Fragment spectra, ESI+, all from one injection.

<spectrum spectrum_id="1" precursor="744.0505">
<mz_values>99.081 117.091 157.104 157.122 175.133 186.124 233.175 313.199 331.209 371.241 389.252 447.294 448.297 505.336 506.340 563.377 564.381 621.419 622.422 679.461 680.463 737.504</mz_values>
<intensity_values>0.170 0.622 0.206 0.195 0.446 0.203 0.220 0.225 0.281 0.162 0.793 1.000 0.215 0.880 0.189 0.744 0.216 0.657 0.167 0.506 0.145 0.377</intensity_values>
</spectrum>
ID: Small ions: 117.091 C6H13O2+, 99.081 C6H11O+. Observed at 9.9 min.

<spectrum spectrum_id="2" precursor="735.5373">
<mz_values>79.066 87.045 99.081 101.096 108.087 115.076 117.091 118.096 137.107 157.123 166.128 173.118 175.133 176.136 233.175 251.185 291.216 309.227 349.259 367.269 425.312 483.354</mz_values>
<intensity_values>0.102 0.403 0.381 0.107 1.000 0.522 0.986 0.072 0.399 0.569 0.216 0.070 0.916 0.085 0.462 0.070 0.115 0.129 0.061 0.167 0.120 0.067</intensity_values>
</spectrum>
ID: Small ions: 173.118 C9H17O3+, 157.123 C9H17O2+, 137.107 C8H13N2+, 117.091 C6H13O2+, 115.076 C6H11O2+, 101.096 C6H13O+, 99.081 C6H11O+, 87.045 C4H7O2+. Observed at 9.9 min.

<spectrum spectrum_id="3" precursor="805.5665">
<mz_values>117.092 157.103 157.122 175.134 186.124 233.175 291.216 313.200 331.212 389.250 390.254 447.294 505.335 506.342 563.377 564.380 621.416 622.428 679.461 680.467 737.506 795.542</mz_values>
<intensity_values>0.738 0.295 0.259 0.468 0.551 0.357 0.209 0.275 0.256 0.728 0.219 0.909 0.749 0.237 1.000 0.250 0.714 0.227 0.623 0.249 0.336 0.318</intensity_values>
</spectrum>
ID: Mass differences fit C5H8 to 737.506. Small ions: 117.092 C6H13O2+. Observed at 10.1 min.

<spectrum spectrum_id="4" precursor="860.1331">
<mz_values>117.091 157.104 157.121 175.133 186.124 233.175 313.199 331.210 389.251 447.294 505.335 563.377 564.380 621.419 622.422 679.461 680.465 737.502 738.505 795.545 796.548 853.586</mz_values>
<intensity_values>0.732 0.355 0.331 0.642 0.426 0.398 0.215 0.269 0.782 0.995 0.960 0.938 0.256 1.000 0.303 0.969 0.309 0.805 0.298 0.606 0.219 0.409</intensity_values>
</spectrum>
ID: Small ions: 117.091 C6H13O2+. Observed at 10.7 min.

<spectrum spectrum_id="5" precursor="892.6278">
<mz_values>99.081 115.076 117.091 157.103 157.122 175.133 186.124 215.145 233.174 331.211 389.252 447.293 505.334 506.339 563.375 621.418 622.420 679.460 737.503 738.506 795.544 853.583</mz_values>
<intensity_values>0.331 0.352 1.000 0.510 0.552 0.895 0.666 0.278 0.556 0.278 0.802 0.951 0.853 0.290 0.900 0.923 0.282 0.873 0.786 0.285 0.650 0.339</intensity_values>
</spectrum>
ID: Small ions: 117.091 C6H13O2+, 115.076 C6H11O2+, 99.081 C6H11O+. Observed at 10.7 min.

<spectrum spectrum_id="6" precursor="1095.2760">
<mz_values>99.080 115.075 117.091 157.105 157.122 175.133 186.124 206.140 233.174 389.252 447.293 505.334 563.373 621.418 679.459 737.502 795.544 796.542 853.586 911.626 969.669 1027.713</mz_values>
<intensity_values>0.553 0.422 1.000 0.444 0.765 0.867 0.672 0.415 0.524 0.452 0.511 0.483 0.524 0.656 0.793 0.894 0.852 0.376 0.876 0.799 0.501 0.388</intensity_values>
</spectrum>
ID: Small ions: 117.091 C6H13O2+, 99.080 C6H11O+. Observed at 12.9 min.

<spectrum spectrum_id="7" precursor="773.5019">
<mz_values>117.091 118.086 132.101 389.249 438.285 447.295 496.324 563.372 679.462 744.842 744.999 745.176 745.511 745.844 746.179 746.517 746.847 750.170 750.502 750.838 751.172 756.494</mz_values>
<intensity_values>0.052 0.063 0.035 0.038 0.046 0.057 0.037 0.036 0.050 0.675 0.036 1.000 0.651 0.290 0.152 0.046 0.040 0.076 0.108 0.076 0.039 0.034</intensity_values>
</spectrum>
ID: Small ions: 118.086 C5H12NO2+, 117.091 C6H13O2+. Observed at 12.9 min.

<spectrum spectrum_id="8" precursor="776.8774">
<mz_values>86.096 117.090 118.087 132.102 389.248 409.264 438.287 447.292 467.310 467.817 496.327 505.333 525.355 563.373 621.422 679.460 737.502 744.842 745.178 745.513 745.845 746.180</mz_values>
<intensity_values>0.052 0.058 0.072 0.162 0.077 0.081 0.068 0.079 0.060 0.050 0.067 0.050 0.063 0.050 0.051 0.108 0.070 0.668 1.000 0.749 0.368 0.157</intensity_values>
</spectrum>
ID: Small ions: 132.102 C6H14NO2+, 118.087 C5H12NO2+, 86.096 C5H12N+. Observed at 13.0 min.

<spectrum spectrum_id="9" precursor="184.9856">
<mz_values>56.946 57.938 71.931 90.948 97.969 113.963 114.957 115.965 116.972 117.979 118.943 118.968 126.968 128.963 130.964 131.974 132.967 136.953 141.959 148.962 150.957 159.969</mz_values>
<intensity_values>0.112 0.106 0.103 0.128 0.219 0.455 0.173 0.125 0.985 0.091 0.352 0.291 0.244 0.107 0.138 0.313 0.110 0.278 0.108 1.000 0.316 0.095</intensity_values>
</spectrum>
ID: Reads as inorganic or metal-containing ion. Estimated probability 0.80. Observed at 13.3 min.

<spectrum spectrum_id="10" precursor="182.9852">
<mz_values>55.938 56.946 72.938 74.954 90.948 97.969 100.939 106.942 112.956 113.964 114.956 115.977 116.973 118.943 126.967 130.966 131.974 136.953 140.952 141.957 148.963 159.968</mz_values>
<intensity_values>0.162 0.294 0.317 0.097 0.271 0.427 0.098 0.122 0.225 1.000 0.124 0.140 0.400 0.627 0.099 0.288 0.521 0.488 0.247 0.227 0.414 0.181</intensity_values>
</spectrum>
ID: Reads as inorganic or metal-containing ion. Estimated probability 0.80. Observed at 13.3 min.

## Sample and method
Source given for the study: food fermentation metagenome
MS platform: maXis
Preparation in this study: Standard ethanol extraction; C18 reversed-phase UHPLC, Bruker maXis Impact QTOF, positive polarity LC-MS/MS.
Extract: ethanol
Food category: Yeast
Material: Belgian Abbey Yeast
Method: C18 RP-UHPLC, positive polarity, maXis Impact
Project: GFOP - Food - Plate18 fermentedLQ
Repository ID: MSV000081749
